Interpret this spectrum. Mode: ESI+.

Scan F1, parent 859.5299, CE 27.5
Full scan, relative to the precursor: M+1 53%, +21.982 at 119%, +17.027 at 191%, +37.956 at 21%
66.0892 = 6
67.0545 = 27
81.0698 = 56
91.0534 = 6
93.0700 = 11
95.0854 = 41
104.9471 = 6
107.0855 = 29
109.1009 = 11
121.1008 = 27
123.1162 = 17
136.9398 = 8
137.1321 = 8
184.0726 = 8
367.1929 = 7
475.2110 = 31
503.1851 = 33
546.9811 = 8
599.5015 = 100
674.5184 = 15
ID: Ion formula probably C45H80O13P+. (p = 0.58). Observed at 13.1 min.
Annotated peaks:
- 67.0545 C5H7+
- 81.0698 C6H9+
- 91.0534 C7H7+
- 93.0700 C7H9+
- 95.0854 C7H11+
- 107.0855 C8H11+
- 109.1009 C8H13+
- 121.1008 C9H13+
- 123.1162 C9H15+
- 137.1321 C10H17+
- 599.5015 C39H67O4+

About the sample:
MS platform: Thermo Q Exactive Orbitrap
Method: positive mode
Run type: pooled QC
This injection: treatment: Control Diet; sample source: Heart; genotype: WT; chromatography: Reversed phase; Imtakt Cadenza CD-C18 (150 x 2.1mm, 3um)
Dataset: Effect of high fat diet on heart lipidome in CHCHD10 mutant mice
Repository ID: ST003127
